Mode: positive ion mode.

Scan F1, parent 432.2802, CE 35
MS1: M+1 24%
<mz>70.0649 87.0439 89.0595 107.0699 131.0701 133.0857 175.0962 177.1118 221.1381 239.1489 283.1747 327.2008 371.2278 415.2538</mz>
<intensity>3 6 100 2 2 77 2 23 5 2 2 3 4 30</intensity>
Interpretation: Tentatively Nonaethylene glycol, OCCOCCOCCOCCOCCOCCOCCOCCOCCO (C18H38O10, [M+NH4]+). Retention 1.6 min.
Possible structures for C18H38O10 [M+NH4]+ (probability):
- Nonaethylene glycol, OCCOCCOCCOCCOCCOCCOCCOCCOCCO (0.61)
- something else (0.39)
Assigned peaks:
- m/z 87.0439 C4H7O2+
- m/z 89.0595 C4H9O2+
- m/z 221.1381 C10H21O5+
- m/z 371.2278 C16H35O9+ (loss of C2H7NO)
- m/z 415.2538 C18H39O10+ (loss of NH3)

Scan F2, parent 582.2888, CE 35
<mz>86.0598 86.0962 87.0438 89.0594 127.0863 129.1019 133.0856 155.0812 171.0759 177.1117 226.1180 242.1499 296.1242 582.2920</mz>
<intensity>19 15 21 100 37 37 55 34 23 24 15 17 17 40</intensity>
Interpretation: Fragments with one fitting formula: 171.0759 C7H11N2O3+, 155.0812 C7H11N2O2+, 129.1019 C6H13N2O+, 127.0863 C6H11N2O+, 89.0594 C4H9O2+, 87.0438 C4H7O2+, 86.0962 C5H12N+, 86.0598 C4H8NO+. Commonly read as 89.0594 (polyethylene glycol unit), 86.0962 (leucine or isoleucine immonium), though other structures fit. Retention 1.6 min.

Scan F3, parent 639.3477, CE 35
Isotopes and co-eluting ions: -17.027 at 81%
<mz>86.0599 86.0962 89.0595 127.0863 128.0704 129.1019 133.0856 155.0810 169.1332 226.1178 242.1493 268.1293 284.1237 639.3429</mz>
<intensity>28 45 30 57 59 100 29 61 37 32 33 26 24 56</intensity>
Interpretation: Fragments with one fitting formula: 169.1332 C9H17N2O+, 155.0810 C7H11N2O2+, 129.1019 C6H13N2O+, 128.0704 C6H10NO2+, 127.0863 C6H11N2O+, 89.0595 C4H9O2+, 86.0962 C5H12N+, 86.0599 C4H8NO+. Commonly read as 89.0595 (polyethylene glycol unit), 86.0962 (leucine or isoleucine immonium), though other structures fit. Retention 1.6 min.

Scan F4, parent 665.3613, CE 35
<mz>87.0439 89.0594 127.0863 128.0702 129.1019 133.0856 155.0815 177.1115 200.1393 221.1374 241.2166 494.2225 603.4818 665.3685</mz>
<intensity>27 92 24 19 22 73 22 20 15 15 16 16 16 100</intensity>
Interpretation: Fragments with one fitting formula: 155.0815 C7H11N2O2+, 129.1019 C6H13N2O+, 128.0702 C6H10NO2+, 127.0863 C6H11N2O+, 89.0594 C4H9O2+, 87.0439 C4H7O2+. Commonly read as 89.0594 (polyethylene glycol unit), though other structures fit. The spectrum may be mixed. Retention 1.6 min.

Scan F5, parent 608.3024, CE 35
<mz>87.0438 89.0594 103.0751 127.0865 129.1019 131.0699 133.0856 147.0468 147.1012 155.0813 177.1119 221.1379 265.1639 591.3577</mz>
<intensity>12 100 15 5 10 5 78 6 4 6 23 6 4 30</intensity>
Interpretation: Fragments with one fitting formula: 155.0813 C7H11N2O2+, 131.0699 C6H11O3+, 129.1019 C6H13N2O+, 103.0751 C5H11O2+, 89.0594 C4H9O2+, 87.0438 C4H7O2+. Commonly read as 89.0594 (polyethylene glycol unit), though other structures fit. The spectrum may be mixed. Retention 1.6 min.

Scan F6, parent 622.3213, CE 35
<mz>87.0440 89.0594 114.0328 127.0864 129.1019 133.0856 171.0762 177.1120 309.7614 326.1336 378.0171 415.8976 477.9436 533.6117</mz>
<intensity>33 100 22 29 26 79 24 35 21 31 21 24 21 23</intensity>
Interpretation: Fragments with one fitting formula: 171.0762 C7H11N2O3+, 129.1019 C6H13N2O+, 127.0864 C6H11N2O+, 89.0594 C4H9O2+, 87.0440 C4H7O2+. Commonly read as 89.0594 (polyethylene glycol unit), though other structures fit. Retention 1.6 min.

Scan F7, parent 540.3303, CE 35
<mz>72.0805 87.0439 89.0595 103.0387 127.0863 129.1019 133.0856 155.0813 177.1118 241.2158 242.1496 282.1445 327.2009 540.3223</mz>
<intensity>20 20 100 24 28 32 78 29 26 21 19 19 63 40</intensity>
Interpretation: Fragments with one fitting formula: 155.0813 C7H11N2O2+, 129.1019 C6H13N2O+, 127.0863 C6H11N2O+, 103.0387 C4H7O3+, 89.0595 C4H9O2+, 87.0439 C4H7O2+, 72.0805 C4H10N+. Commonly read as 89.0595 (polyethylene glycol unit), though other structures fit. Retention 1.6 min.

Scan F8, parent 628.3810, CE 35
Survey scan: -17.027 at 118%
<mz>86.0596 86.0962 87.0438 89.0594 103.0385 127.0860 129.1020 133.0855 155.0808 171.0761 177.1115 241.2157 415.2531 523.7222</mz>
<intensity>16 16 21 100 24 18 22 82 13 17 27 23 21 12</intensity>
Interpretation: Tentative composition C36H54NO8+. A better scan would help confirm this. Retention 1.6 min.
Assigned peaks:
- m/z 87.0438 C4H7O2+
- m/z 103.0385 C4H7O3+
- m/z 241.2157 C15H29O2+

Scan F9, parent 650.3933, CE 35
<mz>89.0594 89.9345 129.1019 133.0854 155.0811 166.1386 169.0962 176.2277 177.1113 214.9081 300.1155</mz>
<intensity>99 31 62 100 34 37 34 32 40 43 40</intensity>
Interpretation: Tentative composition C28H60NO15+. A better scan would help confirm this. Retention 1.6 min.

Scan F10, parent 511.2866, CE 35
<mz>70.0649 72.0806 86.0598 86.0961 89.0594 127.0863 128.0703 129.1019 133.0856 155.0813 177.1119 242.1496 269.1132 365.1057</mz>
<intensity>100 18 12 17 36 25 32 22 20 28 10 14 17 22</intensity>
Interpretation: Fragments with one fitting formula: 155.0813 C7H11N2O2+, 129.1019 C6H13N2O+, 128.0703 C6H10NO2+, 127.0863 C6H11N2O+, 89.0594 C4H9O2+, 86.0961 C5H12N+, 86.0598 C4H8NO+, 72.0806 C4H10N+, 70.0649 C4H8N+. Commonly read as 89.0594 (polyethylene glycol unit), 86.0961 (leucine or isoleucine immonium), 70.0649 (proline immonium), though other structures fit. Ranked ion formulas (unconfirmed): C23H39N6O7+ (95% of fragment height). The spectrum may be mixed. Retention 1.6 min.

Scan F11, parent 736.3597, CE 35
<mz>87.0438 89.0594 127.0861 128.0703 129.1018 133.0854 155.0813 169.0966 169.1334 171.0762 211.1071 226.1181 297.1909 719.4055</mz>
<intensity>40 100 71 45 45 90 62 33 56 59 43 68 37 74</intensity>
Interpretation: Fragments with one fitting formula: 171.0762 C7H11N2O3+, 169.1334 C9H17N2O+, 169.0966 C8H13N2O2+, 155.0813 C7H11N2O2+, 129.1018 C6H13N2O+, 128.0703 C6H10NO2+, 127.0861 C6H11N2O+, 89.0594 C4H9O2+, 87.0438 C4H7O2+. Commonly read as 89.0594 (polyethylene glycol unit), though other structures fit. The spectrum may be mixed. Retention 1.6 min.

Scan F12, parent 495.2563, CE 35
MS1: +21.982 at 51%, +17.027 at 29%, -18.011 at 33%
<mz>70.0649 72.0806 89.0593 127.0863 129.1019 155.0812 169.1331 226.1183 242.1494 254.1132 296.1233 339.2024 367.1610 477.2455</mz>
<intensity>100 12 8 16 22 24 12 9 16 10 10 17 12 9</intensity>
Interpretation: Tentative composition C22H35N6O7+. Retention 1.6 min.
Assigned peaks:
- m/z 70.0649 C4H8N+
- m/z 72.0806 C4H10N+
- m/z 89.0593 C4H9O2+
- m/z 127.0863 C6H11N2O+
- m/z 129.1019 C6H13N2O+
- m/z 155.0812 C7H11N2O2+
- m/z 169.1331 C9H17N2O+
- m/z 226.1183 C10H16N3O3+
- m/z 242.1494 C11H20N3O3+
- m/z 254.1132 C11H16N3O4+
- m/z 296.1233 C13H18N3O5+ (loss of C9H17N3O2)
- m/z 339.2024 C16H27N4O4+ (loss of C6H8N2O3)
- m/z 367.1610 C16H23N4O6+ (loss of C6H12N2O)
- m/z 477.2455 C22H33N6O6+ (loss of H2O)

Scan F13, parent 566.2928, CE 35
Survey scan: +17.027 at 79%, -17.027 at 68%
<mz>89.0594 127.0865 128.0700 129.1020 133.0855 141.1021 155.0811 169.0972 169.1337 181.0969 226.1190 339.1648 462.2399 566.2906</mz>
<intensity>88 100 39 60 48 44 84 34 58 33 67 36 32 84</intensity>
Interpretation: Tentative composition C25H40N7O8+. Another ion of the same compound would help confirm this. Retention 1.6 min.
Assigned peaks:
- m/z 89.0594 C4H9O2+
- m/z 127.0865 C6H11N2O+
- m/z 128.0700 C6H10NO2+
- m/z 129.1020 C6H13N2O+
- m/z 141.1021 C7H13N2O+
- m/z 155.0811 C7H11N2O2+
- m/z 169.0972 C8H13N2O2+
- m/z 169.1337 C9H17N2O+
- m/z 181.0969 C9H13N2O2+
- m/z 226.1190 C10H16N3O3+
- m/z 339.1648 C15H23N4O5+
- m/z 566.2906 C25H40N7O8+ precursor

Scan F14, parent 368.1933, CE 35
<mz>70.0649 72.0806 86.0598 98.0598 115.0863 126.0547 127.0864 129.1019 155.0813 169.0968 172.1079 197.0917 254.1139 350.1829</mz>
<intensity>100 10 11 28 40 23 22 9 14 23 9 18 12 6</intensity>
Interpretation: C16H26N5O5+; most likely C16H25N5O5 as [M+H]+. No structure assigned. Class: Polypeptides. Retention 1.6 min.
Possible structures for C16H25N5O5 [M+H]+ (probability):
- CC(NC(=O)C1CCCN1C=O)C(=O)NCC(=O)N1CCCC1C(N)=O (in silico) (0.20)
- something else (0.80)
Assigned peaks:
- m/z 70.0649 C4H8N+
- m/z 72.0806 C4H10N+
- m/z 86.0598 C4H8NO+
- m/z 98.0598 C5H8NO+
- m/z 115.0863 C5H11N2O+
- m/z 126.0547 C6H8NO2+
- m/z 127.0864 C6H11N2O+
- m/z 129.1019 C6H13N2O+
- m/z 155.0813 C7H11N2O2+
- m/z 169.0968 C8H13N2O2+ (loss of C8H13N3O3)
- m/z 172.1079 C7H14N3O2+ (loss of C9H12N2O3)
- m/z 197.0917 C9H13N2O3+ (loss of C7H13N3O2)
- m/z 254.1139 C11H16N3O4+ (loss of C5H10N2O)
- m/z 350.1829 C16H24N5O4+ (loss of H2O)

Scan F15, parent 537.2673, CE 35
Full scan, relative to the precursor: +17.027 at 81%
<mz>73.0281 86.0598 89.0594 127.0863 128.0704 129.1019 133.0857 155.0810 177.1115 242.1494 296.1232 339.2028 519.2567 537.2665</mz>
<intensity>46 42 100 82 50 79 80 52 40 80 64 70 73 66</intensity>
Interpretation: Precursor loses H2O to 519.2567. Fragments with one fitting formula: 155.0810 C7H11N2O2+, 129.1019 C6H13N2O+, 128.0704 C6H10NO2+, 127.0863 C6H11N2O+, 89.0594 C4H9O2+, 86.0598 C4H8NO+, 73.0281 C3H5O2+. Commonly read as 89.0594 (polyethylene glycol unit), though other structures fit. Ranked ion formulas (unconfirmed): C24H37N6O8+ (100% of fragment height). Retention 1.6 min.

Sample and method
Mass spectrometer: Obitrap ID-X Tribrid
Method: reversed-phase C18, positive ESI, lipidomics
Run type: pooled QC
Sample: material: Bone
Study: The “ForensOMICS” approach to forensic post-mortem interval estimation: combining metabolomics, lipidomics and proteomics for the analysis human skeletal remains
